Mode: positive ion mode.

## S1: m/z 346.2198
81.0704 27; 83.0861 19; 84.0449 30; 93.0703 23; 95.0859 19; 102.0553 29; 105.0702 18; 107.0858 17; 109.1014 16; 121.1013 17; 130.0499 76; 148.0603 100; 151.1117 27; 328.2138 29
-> Tentative composition C17H32NO6+. A better scan would help confirm this. Confidence 0.51. RT = 4.0 min.
Assigned peaks: 328.2138: C17H30NO5+ (H2O lost); 151.1117: C10H15O+; 148.0603: C5H10NO4+; 130.0499: C5H8NO3+; 109.1014: C8H13+; 107.0858: C8H11+; 105.0702: C8H9+; 102.0553: C4H8NO2+; 95.0859: C7H11+; 93.0703: C7H9+; 84.0449: C4H6NO+; 83.0861: C6H11+; 81.0704: C6H9+

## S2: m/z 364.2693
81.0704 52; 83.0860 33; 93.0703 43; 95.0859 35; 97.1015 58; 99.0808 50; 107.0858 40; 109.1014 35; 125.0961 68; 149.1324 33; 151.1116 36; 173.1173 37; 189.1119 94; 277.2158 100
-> C18H38NO6+; most likely C18H34O6 as [M+NH4]+. No structure assigned. Confidence 0.93. RT = 4.0 min.
Assigned peaks: 189.1119: C9H17O4+; 173.1173: C9H17O3+; 151.1116: C10H15O+; 149.1324: C11H17+; 125.0961: C8H13O+; 109.1014: C8H13+; 107.0858: C8H11+; 99.0808: C6H11O+; 97.1015: C7H13+; 95.0859: C7H11+; 93.0703: C7H9+; 83.0860: C6H11+; 81.0704: C6H9+

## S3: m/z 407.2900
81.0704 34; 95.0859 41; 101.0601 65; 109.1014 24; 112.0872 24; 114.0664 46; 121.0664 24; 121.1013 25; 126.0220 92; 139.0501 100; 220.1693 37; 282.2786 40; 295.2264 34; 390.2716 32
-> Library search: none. Ranked ion formulas (unconfirmed): C23H39N2O4+ (70% of fragment height). The first would be C23H38N2O4 as [M+H]+. Under C23H39N2O4+: fragment formulas: 295.2264 C18H31O3+, 282.2786 C18H36NO+, 220.1693 C14H22NO+, 139.0501 C6H7N2O2+, 109.1014 C8H13+, 101.0601 C5H9O2+, 95.0859 C7H11+, 81.0704 C6H9+. RT = 4.0 min

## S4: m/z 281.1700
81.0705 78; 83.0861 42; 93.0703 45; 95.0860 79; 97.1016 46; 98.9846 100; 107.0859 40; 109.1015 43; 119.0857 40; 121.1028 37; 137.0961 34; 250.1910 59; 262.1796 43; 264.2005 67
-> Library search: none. No formula scored well. Fragments with one fitting formula: 119.0857 C9H11+, 109.1015 C8H13+, 107.0859 C8H11+, 97.1016 C7H13+, 95.0860 C7H11+, 93.0703 C7H9+, 83.0861 C6H11+, 81.0705 C6H9+. RT = 4.0 min

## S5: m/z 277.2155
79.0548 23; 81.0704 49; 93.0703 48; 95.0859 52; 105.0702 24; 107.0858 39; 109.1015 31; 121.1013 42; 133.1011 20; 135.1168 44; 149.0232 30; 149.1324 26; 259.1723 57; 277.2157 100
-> The ion is C18H29O2+. Confidence 1.00. RT = 4.0 min.
Assigned peaks: 277.2157: C18H29O2+ precursor; 149.1324: C11H17+; 135.1168: C10H15+; 109.1015: C8H13+; 107.0858: C8H11+; 105.0702: C8H9+; 95.0859: C7H11+; 93.0703: C7H9+; 81.0704: C6H9+; 79.0548: C6H7+

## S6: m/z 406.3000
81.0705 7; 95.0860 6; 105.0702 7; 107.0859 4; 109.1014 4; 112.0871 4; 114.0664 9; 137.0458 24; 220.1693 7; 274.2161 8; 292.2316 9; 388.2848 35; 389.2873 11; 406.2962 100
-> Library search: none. No formula scored well. Fragments with one fitting formula: 114.0664 C4H8N3O+, 112.0871 C5H10N3+, 109.1014 C8H13+, 107.0859 C8H11+, 105.0702 C8H9+, 95.0860 C7H11+, 81.0705 C6H9+. RT = 4.1 min

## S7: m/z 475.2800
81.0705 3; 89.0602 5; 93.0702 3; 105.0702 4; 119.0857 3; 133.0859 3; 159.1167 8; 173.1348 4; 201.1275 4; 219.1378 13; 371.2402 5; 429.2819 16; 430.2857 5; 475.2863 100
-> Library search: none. No formula scored well. Fragments with one fitting formula: 159.1167 C12H15+, 119.0857 C9H11+, 105.0702 C8H9+, 93.0702 C7H9+, 89.0602 C4H9O2+, 81.0705 C6H9+. RT = 4.2 min

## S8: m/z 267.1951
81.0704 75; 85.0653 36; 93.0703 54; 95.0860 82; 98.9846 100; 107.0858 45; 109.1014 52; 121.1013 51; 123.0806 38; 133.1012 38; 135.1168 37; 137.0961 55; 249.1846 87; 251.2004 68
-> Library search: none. No formula scored well. Losses from the precursor: H2O to 249.1846. Fragments with one fitting formula: 135.1168 C10H15+, 109.1014 C8H13+, 107.0858 C8H11+, 95.0860 C7H11+, 93.0703 C7H9+, 85.0653 C5H9O+, 81.0704 C6H9+. RT = 4.2 min

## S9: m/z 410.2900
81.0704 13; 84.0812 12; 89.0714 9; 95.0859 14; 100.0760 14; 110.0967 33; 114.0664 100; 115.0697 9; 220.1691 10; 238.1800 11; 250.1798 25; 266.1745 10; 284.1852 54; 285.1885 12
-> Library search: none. No formula scored well. Fragments with one fitting formula: 114.0664 C4H8N3O+, 110.0967 C7H12N+, 100.0760 C5H10NO+, 95.0859 C7H11+, 89.0714 C3H9N2O+, 84.0812 C5H10N+, 81.0704 C6H9+. RT = 4.3 min

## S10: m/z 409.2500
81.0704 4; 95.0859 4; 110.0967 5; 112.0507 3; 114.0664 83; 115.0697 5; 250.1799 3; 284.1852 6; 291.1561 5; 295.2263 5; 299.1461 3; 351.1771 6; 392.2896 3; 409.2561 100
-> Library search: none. No formula scored well. Fragments with one fitting formula: 114.0664 C4H8N3O+, 110.0967 C7H12N+. RT = 4.3 min

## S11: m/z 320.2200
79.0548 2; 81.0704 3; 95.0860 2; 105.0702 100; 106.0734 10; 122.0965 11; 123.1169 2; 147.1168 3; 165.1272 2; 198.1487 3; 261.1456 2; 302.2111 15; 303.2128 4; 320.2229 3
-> C19H30NO3+; most likely C19H29NO3 as [M+H]+. No structure assigned. Confidence 0.90. RT = 4.4 min.
Chance of each structure for C19H29NO3 [M+H]+: O=C(O)CCCCCCCCCC(=O)NCCc1ccccc1 (in silico) 18%; none of these 82%
Assigned peaks: 320.2229: C19H30NO3+ precursor; 302.2111: C19H28NO2+ (H2O lost); 122.0965: C8H12N+; 105.0702: C8H9+

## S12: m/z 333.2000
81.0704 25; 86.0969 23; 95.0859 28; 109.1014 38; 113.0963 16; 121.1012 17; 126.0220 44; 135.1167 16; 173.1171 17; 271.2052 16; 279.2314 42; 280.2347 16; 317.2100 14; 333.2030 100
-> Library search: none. No formula scored well. Fragments with one fitting formula: 135.1167 C10H15+, 109.1014 C8H13+, 95.0859 C7H11+, 86.0969 C5H12N+, 81.0704 C6H9+. RT = 4.5 min

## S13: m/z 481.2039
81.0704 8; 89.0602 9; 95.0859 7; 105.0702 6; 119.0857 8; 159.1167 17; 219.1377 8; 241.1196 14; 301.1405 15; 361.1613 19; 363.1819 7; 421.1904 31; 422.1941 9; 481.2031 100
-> C22H34NaO10+; most likely C22H34O10 as [M+Na]+. No structure assigned. Another ion of the same compound would help confirm this. Confidence 0.91. RT = 4.6 min.
Assigned peaks: 481.2031: C22H34NaO10+ precursor; 363.1819: C20H27O6+; 361.1613: C18H26NaO6+; 301.1405: C16H22NaO4+; 241.1196: C14H18NaO2+; 219.1377: C14H19O2+; 159.1167: C12H15+; 119.0857: C9H11+; 105.0702: C8H9+; 95.0859: C7H11+; 89.0602: C4H9O2+; 81.0704: C6H9+

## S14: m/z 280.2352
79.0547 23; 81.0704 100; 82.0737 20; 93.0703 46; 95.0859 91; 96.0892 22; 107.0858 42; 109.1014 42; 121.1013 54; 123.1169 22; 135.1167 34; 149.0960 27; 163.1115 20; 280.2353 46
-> The ion is C18H31O2+. The selected precursor is its M+1 isotope peak. Confidence 0.94. RT = 4.7 min

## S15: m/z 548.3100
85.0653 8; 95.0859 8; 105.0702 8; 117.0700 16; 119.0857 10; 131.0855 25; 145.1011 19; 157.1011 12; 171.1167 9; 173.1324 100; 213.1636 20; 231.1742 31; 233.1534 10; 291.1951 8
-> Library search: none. No formula scored well. Fragments with one fitting formula: 173.1324 C13H17+, 171.1167 C13H15+, 157.1011 C12H13+, 145.1011 C11H13+, 131.0855 C10H11+, 119.0857 C9H11+, 117.0700 C9H9+, 105.0702 C8H9+, 95.0859 C7H11+, 85.0653 C5H9O+. RT = 4.8 min

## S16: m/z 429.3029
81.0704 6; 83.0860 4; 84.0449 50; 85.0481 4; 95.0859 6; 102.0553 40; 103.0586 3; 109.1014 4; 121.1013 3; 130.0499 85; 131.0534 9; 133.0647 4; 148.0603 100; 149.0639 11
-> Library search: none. No formula scored well. Fragments with one fitting formula: 130.0499 C5H8NO3+, 102.0553 C4H8NO2+, 95.0859 C7H11+, 84.0449 C4H6NO+, 81.0704 C6H9+. RT = 4.8 min

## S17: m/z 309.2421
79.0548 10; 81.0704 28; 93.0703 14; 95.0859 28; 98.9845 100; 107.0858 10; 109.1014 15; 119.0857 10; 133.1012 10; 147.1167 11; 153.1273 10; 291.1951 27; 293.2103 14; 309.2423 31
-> The ion is C19H33O3+. RT = 4.8 min

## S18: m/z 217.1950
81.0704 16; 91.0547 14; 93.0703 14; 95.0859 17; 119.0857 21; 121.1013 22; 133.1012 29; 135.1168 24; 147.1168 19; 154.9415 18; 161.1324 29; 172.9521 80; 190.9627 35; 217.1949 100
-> Tentative composition C16H25+. Confidence 0.61. RT = 4.8 min.
Assigned peaks: 217.1949: C16H25+ precursor; 161.1324: C12H17+ (C4H8 lost); 147.1168: C11H15+ (C5H10 lost); 135.1168: C10H15+ (C6H10 lost); 119.0857: C9H11+ (C7H14 lost); 95.0859: C7H11+; 93.0703: C7H9+; 91.0547: C7H7+; 81.0704: C6H9+

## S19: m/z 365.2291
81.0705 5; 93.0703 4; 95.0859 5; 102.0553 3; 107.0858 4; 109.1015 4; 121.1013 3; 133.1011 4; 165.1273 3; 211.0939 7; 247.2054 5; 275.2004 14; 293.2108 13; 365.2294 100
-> C19H34NaO5+; most likely C19H34O5 as [M+Na]+. No structure assigned. Another ion of the same compound would help confirm this. Confidence 0.74. RT = 4.9 min.
Assigned peaks: 365.2294: C19H34NaO5+ precursor; 275.2004: C18H27O2+ (CH7NaO3 lost); 247.2054: C17H27O+; 211.0939: C9H16NaO4+; 165.1273: C11H17O+; 109.1015: C8H13+; 107.0858: C8H11+; 95.0859: C7H11+; 93.0703: C7H9+; 81.0705: C6H9+

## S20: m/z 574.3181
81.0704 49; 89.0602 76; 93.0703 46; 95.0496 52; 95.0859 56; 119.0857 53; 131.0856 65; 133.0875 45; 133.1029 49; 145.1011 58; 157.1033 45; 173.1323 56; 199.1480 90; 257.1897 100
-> C28H48NO11+; most likely C28H44O11 as [M+NH4]+. No structure assigned. Confidence 0.90. RT = 5.0 min.
Assigned peaks: 257.1897: C18H25O+; 199.1480: C15H19+; 173.1323: C13H17+; 145.1011: C11H13+; 131.0856: C10H11+; 119.0857: C9H11+; 95.0859: C7H11+; 95.0496: C6H7O+; 93.0703: C7H9+; 89.0602: C4H9O2+; 81.0704: C6H9+

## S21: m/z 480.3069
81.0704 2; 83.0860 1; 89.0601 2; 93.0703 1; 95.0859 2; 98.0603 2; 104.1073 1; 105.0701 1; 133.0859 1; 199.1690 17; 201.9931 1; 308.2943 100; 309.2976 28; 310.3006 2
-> Tentatively GP-NAE 18:1, CCCCCCCCC=CCCCCCCCC(=O)NCCOP(=O)(O)OCC(O)CO or a related isomer (C23H46NO7P, [M+H]+). Confidence 0.58. RT = 5.0 min.
Chance of each structure for C23H46NO7P [M+H]+: GP-NAE 18:1, CCCCCCCCC=CCCCCCCCC(=O)NCCOP(=O)(O)OCC(O)CO 58%; none of these 42%
Assigned peaks: 308.2943: C20H38NO+; 199.1690: C12H23O2+

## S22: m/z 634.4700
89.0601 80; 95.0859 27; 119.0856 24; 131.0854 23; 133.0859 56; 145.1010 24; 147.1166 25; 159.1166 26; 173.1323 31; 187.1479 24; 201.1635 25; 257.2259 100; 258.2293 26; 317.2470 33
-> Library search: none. Ranked ion formulas (unconfirmed): C34H68NO7S+ (95% of fragment height). Fragments with one fitting formula: 173.1323 C13H17+, 159.1166 C12H15+, 147.1166 C11H15+, 145.1010 C11H13+, 131.0854 C10H11+, 119.0856 C9H11+, 95.0859 C7H11+, 89.0601 C4H9O2+. RT = 5.4 min

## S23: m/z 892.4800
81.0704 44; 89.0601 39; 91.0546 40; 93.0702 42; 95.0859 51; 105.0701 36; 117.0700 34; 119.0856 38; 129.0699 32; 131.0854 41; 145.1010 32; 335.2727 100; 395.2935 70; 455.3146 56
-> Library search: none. No formula scored well. Fragments with one fitting formula: 145.1010 C11H13+, 131.0854 C10H11+, 129.0699 C10H9+, 119.0856 C9H11+, 117.0700 C9H9+, 105.0701 C8H9+, 95.0859 C7H11+, 93.0702 C7H9+, 91.0546 C7H7+, 89.0601 C4H9O2+, 81.0704 C6H9+. RT = 5.4 min

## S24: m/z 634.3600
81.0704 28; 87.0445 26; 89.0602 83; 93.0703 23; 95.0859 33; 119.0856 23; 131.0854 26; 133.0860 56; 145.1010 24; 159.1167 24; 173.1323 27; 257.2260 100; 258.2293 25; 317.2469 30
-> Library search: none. Ranked ion formulas (unconfirmed): C34H52NO10+ (95% of fragment height). Fragments with one fitting formula: 173.1323 C13H17+, 159.1167 C12H15+, 145.1010 C11H13+, 131.0854 C10H11+, 119.0856 C9H11+, 95.0859 C7H11+, 93.0703 C7H9+, 89.0602 C4H9O2+, 87.0445 C4H7O2+, 81.0704 C6H9+. RT = 5.4 min

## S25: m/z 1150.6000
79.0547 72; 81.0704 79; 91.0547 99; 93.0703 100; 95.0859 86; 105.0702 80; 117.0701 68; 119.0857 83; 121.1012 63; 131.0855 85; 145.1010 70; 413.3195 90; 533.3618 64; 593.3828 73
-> Tentative composition C55H92NO24+. Confidence 0.53. RT = 5.4 min.
Assigned peaks: 413.3195: C31H41+; 145.1010: C11H13+; 131.0855: C10H11+; 119.0857: C9H11+; 117.0701: C9H9+; 105.0702: C8H9+; 95.0859: C7H11+; 93.0703: C7H9+; 91.0547: C7H7+; 81.0704: C6H9+; 79.0547: C6H7+

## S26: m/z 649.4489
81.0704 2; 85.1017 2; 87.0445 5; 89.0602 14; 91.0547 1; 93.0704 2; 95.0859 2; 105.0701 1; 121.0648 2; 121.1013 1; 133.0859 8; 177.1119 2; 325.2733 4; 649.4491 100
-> C32H66NaO11+; most likely C32H66O11 as [M+Na]+. No structure assigned. Another ion of the same compound would help confirm this. Confidence 0.84. RT = 5.5 min.
Assigned peaks: 649.4491: C32H66NaO11+ precursor; 177.1119: C8H17O4+; 121.0648: C8H9O+; 105.0701: C8H9+; 95.0859: C7H11+; 93.0704: C7H9+; 91.0547: C7H7+; 89.0602: C4H9O2+; 87.0445: C4H7O2+; 85.1017: C6H13+; 81.0704: C6H9+

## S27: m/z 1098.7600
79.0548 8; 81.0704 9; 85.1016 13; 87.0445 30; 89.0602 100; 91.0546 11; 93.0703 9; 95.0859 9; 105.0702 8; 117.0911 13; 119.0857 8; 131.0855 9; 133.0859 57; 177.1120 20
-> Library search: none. No formula scored well. Fragments with one fitting formula: 131.0855 C10H11+, 119.0857 C9H11+, 105.0702 C8H9+, 95.0859 C7H11+, 93.0703 C7H9+, 91.0546 C7H7+, 89.0602 C4H9O2+, 87.0445 C4H7O2+, 85.1016 C6H13+, 81.0704 C6H9+, 79.0548 C6H7+. RT = 5.5 min

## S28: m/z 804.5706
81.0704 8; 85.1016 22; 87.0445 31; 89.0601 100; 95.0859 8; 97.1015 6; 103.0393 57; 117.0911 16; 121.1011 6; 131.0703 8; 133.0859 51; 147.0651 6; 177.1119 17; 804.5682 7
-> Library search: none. No formula scored well. Fragments with one fitting formula: 103.0393 C4H7O3+, 97.1015 C7H13+, 95.0859 C7H11+, 89.0601 C4H9O2+, 87.0445 C4H7O2+, 85.1016 C6H13+, 81.0704 C6H9+. RT = 5.5 min

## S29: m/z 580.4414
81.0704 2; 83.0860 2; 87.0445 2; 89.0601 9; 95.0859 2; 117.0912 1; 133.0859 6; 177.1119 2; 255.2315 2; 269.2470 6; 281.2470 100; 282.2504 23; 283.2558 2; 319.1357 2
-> C30H62NO9+; most likely C30H58O9 as [M+NH4]+. No structure assigned. Confidence 0.89. RT = 5.6 min.
Chance of each structure for C30H58O9 [M+NH4]+: CCCCCCC=CCCCCCCCC(=O)OCCOCCOCCOCCOCCOCCOCCO (in silico) 20%; none of these 80%
Assigned peaks: 281.2470: C18H33O2+; 269.2470: C17H33O2+; 89.0601: C4H9O2+

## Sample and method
Organism: Homo sapiens
Mass spectrometer: Q Exactive
Preparation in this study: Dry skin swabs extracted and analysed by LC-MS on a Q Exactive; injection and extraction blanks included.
Run details: time: 14 days since placement; material: skin swab, left hip (dry swab); clinical group: post rupture
Title: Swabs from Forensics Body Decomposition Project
Keywords: Corpse, Swab, Decomposition
